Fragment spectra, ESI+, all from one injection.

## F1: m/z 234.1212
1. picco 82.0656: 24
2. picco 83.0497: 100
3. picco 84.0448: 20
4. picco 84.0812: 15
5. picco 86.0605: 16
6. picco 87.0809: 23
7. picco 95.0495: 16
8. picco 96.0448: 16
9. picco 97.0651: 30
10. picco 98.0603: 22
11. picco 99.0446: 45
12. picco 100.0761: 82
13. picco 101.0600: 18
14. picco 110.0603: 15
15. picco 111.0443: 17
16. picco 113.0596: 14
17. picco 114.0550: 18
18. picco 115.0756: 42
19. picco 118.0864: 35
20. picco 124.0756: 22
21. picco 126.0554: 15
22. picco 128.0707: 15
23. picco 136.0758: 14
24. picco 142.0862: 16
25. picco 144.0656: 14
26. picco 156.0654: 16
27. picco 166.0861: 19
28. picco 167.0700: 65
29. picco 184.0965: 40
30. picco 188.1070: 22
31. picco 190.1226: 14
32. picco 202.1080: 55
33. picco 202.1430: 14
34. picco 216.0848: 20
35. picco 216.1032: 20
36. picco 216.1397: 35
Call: Small ions: 142.0862 C7H12NO2+, 136.0758 C8H10NO+, 128.0707 C6H10NO2+, 126.0554 C6H8NO2+, 124.0756 C7H10NO+, 118.0864 C5H12NO2+, 115.0756 C6H11O2+, 114.0550 C5H8NO2+, 113.0596 C6H9O2+, 111.0443 C6H7O2+, 110.0603 C6H8NO+, 101.0600 C5H9O2+, 100.0761 C5H10NO+, 99.0446 C5H7O2+, 98.0603 C5H8NO+, 97.0651 C6H9O+, 96.0448 C5H6NO+, 95.0495 C6H7O+, 87.0809 C5H11O+, 86.0605 C4H8NO+, 84.0812 C5H10N+, 84.0448 C4H6NO+, 83.0497 C5H7O+, 82.0656 C5H8N+. No confident formula. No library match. tR 0.6 min.

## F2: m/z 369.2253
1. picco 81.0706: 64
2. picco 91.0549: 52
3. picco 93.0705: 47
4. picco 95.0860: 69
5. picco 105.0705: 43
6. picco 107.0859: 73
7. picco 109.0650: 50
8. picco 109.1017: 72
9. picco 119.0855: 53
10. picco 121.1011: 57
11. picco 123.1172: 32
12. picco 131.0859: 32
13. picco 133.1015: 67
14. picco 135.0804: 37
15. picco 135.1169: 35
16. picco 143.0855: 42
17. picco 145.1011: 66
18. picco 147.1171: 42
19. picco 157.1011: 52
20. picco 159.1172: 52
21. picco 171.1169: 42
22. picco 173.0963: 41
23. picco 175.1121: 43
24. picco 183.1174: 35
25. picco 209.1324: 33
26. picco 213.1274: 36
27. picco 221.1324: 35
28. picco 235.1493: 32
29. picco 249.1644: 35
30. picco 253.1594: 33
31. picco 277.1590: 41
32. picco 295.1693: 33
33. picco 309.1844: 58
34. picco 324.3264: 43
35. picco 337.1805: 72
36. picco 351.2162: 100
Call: Composition C23H30NO3+; not identified further. What was isolated is the M+1 isotope of that ion. (p = 0.95). tR 10.7 min.

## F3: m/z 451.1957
1. picco 95.0496: 23 C6H7O+
2. picco 95.0863: 21 C7H11+
3. picco 105.0704: 23 C8H9+
4. picco 109.0650: 23 C7H9O+
5. picco 119.0856: 27 C9H11+
6. picco 123.0808: 25 C8H11O+
7. picco 133.1011: 21 C10H13+
8. picco 135.0801: 27 C9H11O+
9. picco 157.1013: 22 C12H13+
10. picco 173.0962: 27 C12H13O+
11. picco 183.1164: 24 C14H15+
12. picco 197.0958: 23 C14H13O+
13. picco 197.1322: 21 C15H17+
14. picco 199.1121: 22 C14H15O+
15. picco 211.1121: 27 C15H15O+
16. picco 215.1076: 21 C14H15O2+
17. picco 225.0916: 21 C15H13O2+
18. picco 225.1266: 22
19. picco 239.1067: 24 C16H15O2+
20. picco 253.1241: 29
21. picco 257.1158: 24
22. picco 267.1371: 22
23. picco 271.1337: 31 C17H19O3+ (C6H12O6 lost)
24. picco 281.1180: 28
25. picco 295.1326: 26
26. picco 299.1280: 33 C18H19O4+ (C5H12O5 lost)
27. picco 313.1437: 35 C19H21O4+ (C4H10O5 lost)
28. picco 323.1288: 21 C20H19O4+ (C3H12O5 lost)
29. picco 327.1241: 23
30. picco 327.1552: 21
31. picco 341.1385: 39 C20H21O5+ (C3H10O4 lost)
32. picco 359.1497: 22 C20H23O6+ (C3H8O3 lost)
33. picco 373.1633: 25
34. picco 391.1765: 24 C21H27O7+ (C2H4O2 lost)
35. picco 419.1682: 29
36. picco 451.1976: 100 C23H31O9+ precursor
Call: Tentative composition C23H31O9+. (p = 0.77). tR 8.4 min.

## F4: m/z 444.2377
1. picco 81.0705: 11 C6H9+
2. picco 83.0863: 6 C6H11+
3. picco 89.0603: 13
4. picco 93.0704: 9 C7H9+
5. picco 95.0861: 16 C7H11+
6. picco 105.0700: 5 C8H9+
7. picco 107.0860: 8 C8H11+
8. picco 109.1016: 12 C8H13+
9. picco 119.0858: 7 C9H11+
10. picco 121.0650: 12 C8H9O+
11. picco 121.1013: 11 C9H13+
12. picco 123.1167: 6 C9H15+
13. picco 133.0861: 7
14. picco 133.1014: 7 C10H13+
15. picco 135.1170: 9 C10H15+
16. picco 137.1327: 9 C10H17+
17. picco 144.0658: 5 C6H10NO3+
18. picco 151.0753: 6 C9H11O2+
19. picco 159.1168: 5 C12H15+
20. picco 165.0911: 11 C10H13O2+
21. picco 175.1114: 5 C12H15O+
22. picco 191.1790: 6 C14H23+
23. picco 197.1322: 5 C15H17+
24. picco 199.0730: 13
25. picco 222.0394: 14 C10H8NO5+
26. picco 239.1427: 5 C17H19O+
27. picco 288.0867: 5 C15H14NO5+ (C10H20O lost)
28. picco 299.1627: 16
29. picco 308.1118: 5
30. picco 315.1807: 18 C16H27O6+ (C9H7N lost)
31. picco 367.1906: 5 C23H27O4+ (C2H7NO2 lost)
32. picco 395.2270: 5
33. picco 412.2131: 6 C24H30NO5+ (CH4O lost)
34. picco 426.2268: 6
35. picco 427.3047: 5
36. picco 444.2383: 100 C25H34NO6+ precursor
Call: Tentative composition C25H34NO6+. (p = 0.81). tR 10.4 min.

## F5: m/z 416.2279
1. picco 119.0859: 24 C9H11+
2. picco 147.0805: 25 C10H11O+
3. picco 167.0704: 27 C9H11O3+
4. picco 173.0962: 30 C12H13O+
5. picco 187.1122: 33 C13H15O+
6. picco 201.0911: 32 C13H13O2+
7. picco 201.1270: 26 C14H17O+
8. picco 211.1129: 24 C15H15O+
9. picco 215.1061: 34
10. picco 219.1017: 26 C13H15O3+ (C7H19NO5 lost)
11. picco 229.1225: 67
12. picco 233.1167: 24
13. picco 243.1005: 29
14. picco 247.0958: 27
15. picco 247.1323: 37
16. picco 257.1171: 87
17. picco 261.1122: 30
18. picco 261.1484: 40
19. picco 271.1329: 30 C17H19O3+ (C3H15NO5 lost)
20. picco 275.1277: 56
21. picco 285.1124: 59 C17H17O4+ (C3H17NO4 lost)
22. picco 289.1082: 26
23. picco 289.1435: 96 C17H21O4+ (C3H13NO4 lost)
24. picco 303.1224: 42 C17H19O5+ (C3H15NO3 lost)
25. picco 307.1177: 43
26. picco 307.1542: 65 C17H23O5+ (C3H11NO3 lost)
27. picco 317.1379: 59
28. picco 321.1327: 36
29. picco 321.1699: 51 C18H25O5+ (C2H9NO3 lost)
30. picco 335.1484: 100
31. picco 339.1449: 22 C17H23O7+ (C3H11NO lost)
32. picco 339.1824: 29
33. picco 349.1645: 49 C19H25O6+ (CH9NO2 lost)
34. picco 353.1570: 22
35. picco 367.1359: 29
36. picco 367.1750: 85 C19H27O7+ (CH7NO lost)
Call: Ion C20H34NO8+, likely [M+NH4]+ of C20H30O8; structure open. (p = 0.96). tR 9.0 min.

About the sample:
Source given for the study: environmental samples
Acquired on: Q Exactive
Study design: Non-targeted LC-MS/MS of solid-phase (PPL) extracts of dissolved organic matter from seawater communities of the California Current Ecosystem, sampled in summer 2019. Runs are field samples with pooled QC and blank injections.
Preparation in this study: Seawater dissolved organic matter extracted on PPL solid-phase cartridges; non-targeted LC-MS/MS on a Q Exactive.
Extract: PPL solid-phase extraction
Setting: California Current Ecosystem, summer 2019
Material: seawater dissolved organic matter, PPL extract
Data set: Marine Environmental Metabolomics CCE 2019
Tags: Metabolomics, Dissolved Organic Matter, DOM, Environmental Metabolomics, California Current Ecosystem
